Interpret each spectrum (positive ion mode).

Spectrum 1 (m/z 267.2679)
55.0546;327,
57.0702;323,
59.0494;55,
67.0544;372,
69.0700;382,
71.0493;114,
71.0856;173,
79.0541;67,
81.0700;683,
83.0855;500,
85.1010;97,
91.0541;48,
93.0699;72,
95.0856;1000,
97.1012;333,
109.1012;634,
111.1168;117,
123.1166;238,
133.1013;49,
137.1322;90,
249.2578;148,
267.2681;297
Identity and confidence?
A weak lead: FOH 18:2, C18H34O, [M+H]+. RT 3.3 min.
Peak assignments: 55.0546 C4H7+; 57.0702 C4H9+; 59.0494 C3H7O+; 67.0544 C5H7+; 69.0700 C5H9+ (C13H26O lost); 71.0493 C4H7O+ (C14H28 lost); 71.0856 C5H11+ (C13H24O lost); 79.0541 C6H7+ (C12H28O lost); 81.0700 C6H9+ (C12H26O lost); 83.0855 C6H11+ (C12H24O lost); 85.1010 C6H13+ (C12H22O lost); 93.0699 C7H9+ (C11H26O lost); 95.0856 C7H11+ (C11H24O lost); 97.1012 C7H13+ (C11H22O lost); 109.1012 C8H13+ (C10H22O lost); 111.1168 C8H15+ (C10H20O lost); 123.1166 C9H15+ (C9H20O lost); 137.1322 C10H17+ (C8H18O lost); 249.2578 C18H33+ (H2O lost); 267.2681 C18H35O+ precursor

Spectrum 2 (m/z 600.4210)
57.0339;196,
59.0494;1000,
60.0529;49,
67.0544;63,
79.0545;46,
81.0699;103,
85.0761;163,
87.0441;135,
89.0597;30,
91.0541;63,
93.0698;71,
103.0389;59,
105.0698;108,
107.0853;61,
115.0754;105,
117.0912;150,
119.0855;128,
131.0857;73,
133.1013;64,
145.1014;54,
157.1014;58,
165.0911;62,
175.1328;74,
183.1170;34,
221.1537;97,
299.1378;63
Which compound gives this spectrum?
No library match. Ranked ion formulas (unconfirmed): C31H58N3O8+, score 0.13. Fragments with one fitting formula: 165.0911 C10H13O2+, 157.1014 C12H13+, 145.1014 C11H13+, 133.1013 C10H13+, 131.0857 C10H11+, 119.0855 C9H11+, 117.0912 C6H13O2+, 115.0754 C6H11O2+, 107.0853 C8H11+, 105.0698 C8H9+, 103.0389 C4H7O3+, 93.0698 C7H9+, 91.0541 C7H7+, 87.0441 C4H7O2+, 85.0761 C4H9N2+, 81.0699 C6H9+, 67.0544 C5H7+, 59.0494 C3H7O+, 57.0339 C3H5O+. RT 3.4 min.

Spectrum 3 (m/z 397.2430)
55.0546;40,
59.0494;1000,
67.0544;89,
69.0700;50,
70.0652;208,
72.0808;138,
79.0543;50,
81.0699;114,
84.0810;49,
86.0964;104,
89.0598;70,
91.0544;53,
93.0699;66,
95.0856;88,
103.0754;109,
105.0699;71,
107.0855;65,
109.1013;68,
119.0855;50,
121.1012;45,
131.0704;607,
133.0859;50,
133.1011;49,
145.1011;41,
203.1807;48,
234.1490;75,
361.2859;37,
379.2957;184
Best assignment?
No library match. No formula scored well. Fragments with one fitting formula: 131.0704 C6H11O3+, 109.1013 C8H13+, 107.0855 C8H11+, 105.0699 C8H9+, 103.0754 C5H11O2+, 95.0856 C7H11+, 93.0699 C7H9+, 91.0544 C7H7+, 89.0598 C4H9O2+, 86.0964 C5H12N+, 81.0699 C6H9+, 79.0543 C6H7+, 72.0808 C4H10N+, 70.0652 C4H8N+, 67.0544 C5H7+, 59.0494 C3H7O+. RT 2.5 min.

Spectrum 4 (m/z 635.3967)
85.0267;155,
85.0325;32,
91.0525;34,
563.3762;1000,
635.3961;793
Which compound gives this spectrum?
C30H60NaO12+; most likely C30H60O12 as [M+Na]+. No structure assigned. This ion alone may not settle the call. RT 2.8 min.
Peak assignments: 85.0267 C2H6NaO2+; 563.3762 C27H56NaO10+ (C3H4O2 lost); 635.3961 C30H60NaO12+ precursor

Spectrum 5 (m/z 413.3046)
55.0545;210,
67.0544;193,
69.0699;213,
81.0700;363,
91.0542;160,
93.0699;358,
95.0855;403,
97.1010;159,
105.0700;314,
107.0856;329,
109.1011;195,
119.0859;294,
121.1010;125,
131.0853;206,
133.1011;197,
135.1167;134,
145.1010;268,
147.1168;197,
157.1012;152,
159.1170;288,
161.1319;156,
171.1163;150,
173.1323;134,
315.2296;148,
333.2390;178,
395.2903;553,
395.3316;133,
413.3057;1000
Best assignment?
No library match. No formula scored well. Fragments with one fitting formula: 173.1323 C13H17+, 171.1163 C13H15+, 161.1319 C12H17+, 159.1170 C12H15+, 157.1012 C12H13+, 147.1168 C11H15+, 145.1010 C11H13+, 135.1167 C10H15+, 133.1011 C10H13+, 131.0853 C10H11+, 121.1010 C9H13+, 119.0859 C9H11+, 109.1011 C8H13+, 107.0856 C8H11+, 105.0700 C8H9+, 97.1010 C7H13+, 95.0855 C7H11+, 93.0699 C7H9+, 91.0542 C7H7+, 81.0700 C6H9+, 69.0699 C5H9+, 67.0544 C5H7+, 55.0545 C4H7+. RT 3.4 min.

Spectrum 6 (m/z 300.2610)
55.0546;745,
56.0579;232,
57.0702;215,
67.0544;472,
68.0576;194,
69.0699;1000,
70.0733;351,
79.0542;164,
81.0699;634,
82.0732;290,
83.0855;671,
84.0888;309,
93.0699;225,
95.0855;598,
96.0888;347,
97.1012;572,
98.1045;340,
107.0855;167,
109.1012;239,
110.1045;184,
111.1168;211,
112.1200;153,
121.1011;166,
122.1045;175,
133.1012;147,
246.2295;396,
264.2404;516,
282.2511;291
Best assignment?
C18H35O3+; most likely C18H34O3 as [M+H]+. No structure assigned. Class: Fatty Acyls. What was isolated is the M+1 isotope of that ion. RT 3.0 min.

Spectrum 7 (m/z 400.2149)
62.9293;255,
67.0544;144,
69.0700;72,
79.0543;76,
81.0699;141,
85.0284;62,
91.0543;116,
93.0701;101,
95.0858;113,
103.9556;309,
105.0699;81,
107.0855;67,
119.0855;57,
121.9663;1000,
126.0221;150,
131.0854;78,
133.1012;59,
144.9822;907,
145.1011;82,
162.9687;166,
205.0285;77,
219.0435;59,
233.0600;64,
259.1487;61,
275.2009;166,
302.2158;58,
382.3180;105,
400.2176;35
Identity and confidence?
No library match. No formula scored well. Fragments with one fitting formula: 145.1011 C11H13+, 133.1012 C10H13+, 131.0854 C10H11+, 119.0855 C9H11+, 107.0855 C8H11+, 105.0699 C8H9+, 95.0858 C7H11+, 93.0701 C7H9+, 91.0543 C7H7+, 85.0284 C4H5O2+, 81.0699 C6H9+, 79.0543 C6H7+, 69.0700 C5H9+, 67.0544 C5H7+. RT 3.4 min.

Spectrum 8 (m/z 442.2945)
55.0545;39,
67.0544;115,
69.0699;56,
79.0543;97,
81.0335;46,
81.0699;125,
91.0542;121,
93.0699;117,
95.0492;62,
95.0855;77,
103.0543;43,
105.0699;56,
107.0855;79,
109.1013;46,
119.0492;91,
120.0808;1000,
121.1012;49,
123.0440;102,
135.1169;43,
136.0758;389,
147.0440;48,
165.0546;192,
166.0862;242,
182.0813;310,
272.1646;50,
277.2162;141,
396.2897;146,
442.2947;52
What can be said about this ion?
Best ion formula, uncertain: C27H40NO4+. This spectrum alone may not be enough to confirm it. RT 3.0 min.
Possible structures for C27H43NO6 [M+H-2H2O]+ (probability): CC(CCC(=O)NC(CO)C(=O)O)C1CCC2=C3CCC4CC(O)CCC4(C)C3CC(O)C21C (in silico) (0.10); none of these (0.90)
Peak assignments: 67.0544 C5H7+; 69.0699 C5H9+; 79.0543 C6H7+; 81.0335 C5H5O+; 81.0699 C6H9+; 91.0542 C7H7+; 93.0699 C7H9+; 95.0492 C6H7O+; 95.0855 C7H11+; 103.0543 C8H7+; 105.0699 C8H9+; 107.0855 C8H11+; 109.1013 C8H13+; 119.0492 C8H7O+; 120.0808 C8H10N+; 121.1012 C9H13+; 123.0440 C7H7O2+; 135.1169 C10H15+; 136.0758 C8H10NO+; 147.0440 C9H7O2+; 165.0546 C9H9O3+; 166.0862 C9H12NO2+; 182.0813 C9H12NO3+; 272.1646 C17H22NO2+ (C10H18O2 lost); 277.2162 C18H29O2+ (C9H11NO2 lost); 396.2897 C26H38NO2+ (CH2O2 lost); 442.2947 C27H40NO4+ precursor

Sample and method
Organism or sample type: Mus musculus
MS platform: Q Exactive
Material: small intestine contents
Time: 12 days post infection
Treatment: uninfected control
Method: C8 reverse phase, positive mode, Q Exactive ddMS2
Data set: Mice GIMap Small-Intestine Positive
